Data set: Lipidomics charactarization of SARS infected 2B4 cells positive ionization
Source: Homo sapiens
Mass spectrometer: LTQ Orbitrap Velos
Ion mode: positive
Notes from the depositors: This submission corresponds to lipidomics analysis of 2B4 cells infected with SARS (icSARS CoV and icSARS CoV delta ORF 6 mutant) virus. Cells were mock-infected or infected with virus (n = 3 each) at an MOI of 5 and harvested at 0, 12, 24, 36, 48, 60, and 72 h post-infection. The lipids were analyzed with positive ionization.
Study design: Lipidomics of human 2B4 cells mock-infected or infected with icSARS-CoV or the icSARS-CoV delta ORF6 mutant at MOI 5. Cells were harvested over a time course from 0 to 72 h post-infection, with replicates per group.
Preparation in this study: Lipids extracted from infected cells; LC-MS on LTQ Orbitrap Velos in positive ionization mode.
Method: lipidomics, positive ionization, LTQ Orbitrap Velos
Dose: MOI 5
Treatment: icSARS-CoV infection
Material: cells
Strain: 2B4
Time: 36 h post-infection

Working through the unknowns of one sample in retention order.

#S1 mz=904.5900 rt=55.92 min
183.997, 999 CH8NNaO6P+
185.075, 220
186.131, 85
603.548, 62
605.542, 140
689.575, 50
721.677, 40
768.473, 123
782.699, 41
845.644, 54
887.794, 235
Annotation: Best ion formula, uncertain: C45H88NNaO13P+. Another ion of the same compound would help confirm this. Confidence 0.81.

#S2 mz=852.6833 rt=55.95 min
184.009, 904
185.022, 55
579.510, 41 C33H72O5P+
653.583, 148 C44H77O3+
711.664, 999 C48H87O3+
792.664, 100 C48H91NO5P+ loss of C2H4O2
793.637, 129
794.679, 76 C48H93NO5P+ loss of C2H2O2
834.771, 43
835.552, 70
Annotation: Best ion formula, uncertain: C50H95NO7P+.

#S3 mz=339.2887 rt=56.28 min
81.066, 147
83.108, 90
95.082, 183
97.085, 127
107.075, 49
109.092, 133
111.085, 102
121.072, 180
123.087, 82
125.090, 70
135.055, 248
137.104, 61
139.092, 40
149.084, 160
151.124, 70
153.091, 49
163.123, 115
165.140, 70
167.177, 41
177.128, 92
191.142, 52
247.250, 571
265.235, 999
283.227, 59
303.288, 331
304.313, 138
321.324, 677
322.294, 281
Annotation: Ion formula C21H39O3+; adduct and structure open. A better scan would help confirm this. Much of the strong signal is not assigned to this ion.

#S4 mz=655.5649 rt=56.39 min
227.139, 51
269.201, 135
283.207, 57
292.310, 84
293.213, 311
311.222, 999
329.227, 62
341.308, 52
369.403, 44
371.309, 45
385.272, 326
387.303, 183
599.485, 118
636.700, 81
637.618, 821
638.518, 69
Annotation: Best ion formula, uncertain: C43H75O4+. A better scan would help confirm this.

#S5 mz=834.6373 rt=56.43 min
361.257, 140
474.370, 999 C26H53NO4P+
475.026, 46
693.644, 53
816.674, 108
Annotation: Best ion formula, uncertain: C49H89NO7P+. Class: Glycerophospholipids. A better scan would help confirm this. Confidence 0.85.

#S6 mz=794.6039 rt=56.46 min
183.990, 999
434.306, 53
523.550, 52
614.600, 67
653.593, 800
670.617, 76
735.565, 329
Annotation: Best ion formula, uncertain: C46H85NO7P+.

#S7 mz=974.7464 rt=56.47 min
630.736, 45
631.717, 99
632.653, 486
649.731, 74
650.617, 238
812.819, 130
838.626, 157 C44H88NO13+
956.737, 999 C54H102NO12+ loss of H2O
957.770, 51
Annotation: Likely the lipid Hex2Cer 42:1;O2 (C54H103NO13, [M+H]+). Confidence 0.75.

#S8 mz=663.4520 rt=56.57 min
177.792, 45
239.961, 52
316.073, 43
439.202, 143 C26H32O4P+
495.265, 999 C30H40O4P+
551.329, 575 C34H48O4P+
607.389, 163 C38H56O4P+ loss of C4H8
Annotation: Likely Tris(2,4-di-tert-butylphenyl)phosphate, CC(C)(C)c1ccc(OP(=O)(Oc2ccc(C(C)(C)C)cc2C(C)(C)C)Oc2ccc(C(C)(C)C)cc2C(C)(C)C)c(C(C)(C)C)c1 or a close isomer (C42H63O4P, [M+H]+). Class: Organic phosphoric acids and derivatives. Confidence 0.75.
Ranked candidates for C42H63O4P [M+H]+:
Tris(2,4-di-tert-butylphenyl)phosphate, CC(C)(C)c1ccc(OP(=O)(Oc2ccc(C(C)(C)C)cc2C(C)(C)C)Oc2ccc(C(C)(C)C)cc2C(C)(C)C)c(C(C)(C)C)c1: 0.40
tris(3,5-ditert-butylphenyl) phosphate, CC(C)(C)c1cc(OP(=O)(Oc2cc(C(C)(C)C)cc(C(C)(C)C)c2)Oc2cc(C(C)(C)C)cc(C(C)(C)C)c2)cc(C(C)(C)C)c1: 0.04
not listed: 0.56

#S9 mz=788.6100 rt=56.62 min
184.015, 999 C7H7NO3P+
184.939, 48
603.550, 140
647.629, 192 C43H83O3+
Annotation: A weak lead: PC 36:1, C44H86NO8P, [M+H]+. A better scan would help confirm this. Confidence 0.55.

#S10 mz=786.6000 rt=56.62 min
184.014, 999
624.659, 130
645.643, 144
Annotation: Best ion formula, uncertain: C44H85NO8P+. A better scan would help confirm this. Confidence 0.59.

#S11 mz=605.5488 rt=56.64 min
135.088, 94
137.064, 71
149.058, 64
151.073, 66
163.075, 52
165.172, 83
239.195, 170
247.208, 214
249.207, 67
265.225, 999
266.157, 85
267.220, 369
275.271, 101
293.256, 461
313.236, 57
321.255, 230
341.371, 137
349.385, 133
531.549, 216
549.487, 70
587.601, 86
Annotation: Best ion formula, uncertain: C39H73O4+. A better scan would help confirm this.

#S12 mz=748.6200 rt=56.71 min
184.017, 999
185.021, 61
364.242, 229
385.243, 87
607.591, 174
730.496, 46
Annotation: Best ion formula, uncertain: C42H87NO7P+. A better scan would help confirm this.

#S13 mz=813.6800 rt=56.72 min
184.013, 999
627.535, 50
628.569, 476
631.646, 47 C42H83N2O+
632.646, 107
633.680, 115
650.747, 62
651.666, 122
753.613, 84 C45H86O6P+ loss of C2H8N2
754.602, 84
795.718, 230
Annotation: C47H94N2O6P+; most likely C47H93N2O6P as [M+H]+. No structure assigned. Class: Sphingolipids. A better scan would help confirm this. Confidence 0.78.

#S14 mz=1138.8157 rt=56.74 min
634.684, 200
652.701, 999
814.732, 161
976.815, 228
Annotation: Best ion formula, uncertain: C60H116NO18+. A better scan would help confirm this.

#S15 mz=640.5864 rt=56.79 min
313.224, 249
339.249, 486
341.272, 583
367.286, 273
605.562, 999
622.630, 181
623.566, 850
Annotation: Ion formula C39H78NO5+; adduct and structure open. A better scan would help confirm this. Much of the strong signal is not assigned to this ion.

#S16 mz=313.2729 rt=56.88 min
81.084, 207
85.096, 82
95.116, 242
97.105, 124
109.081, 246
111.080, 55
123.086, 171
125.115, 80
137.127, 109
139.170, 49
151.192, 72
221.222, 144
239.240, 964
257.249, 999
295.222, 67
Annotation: Best ion formula, uncertain: C19H37O3+. Much of the strong signal is not assigned to this ion.

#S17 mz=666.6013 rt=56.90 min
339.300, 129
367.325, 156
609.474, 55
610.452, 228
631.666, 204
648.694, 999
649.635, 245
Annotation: Reads as inorganic or metal-containing ion. Confidence 0.80.

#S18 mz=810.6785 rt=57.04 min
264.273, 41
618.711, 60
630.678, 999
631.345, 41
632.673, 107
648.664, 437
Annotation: Best ion formula, uncertain: C48H92NO8+. A better scan would help confirm this.

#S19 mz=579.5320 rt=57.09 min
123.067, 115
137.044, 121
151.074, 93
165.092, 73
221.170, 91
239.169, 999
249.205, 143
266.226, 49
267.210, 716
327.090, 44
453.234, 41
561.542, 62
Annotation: Ion formula C37H71O4+; adduct and structure open. A better scan would help confirm this.
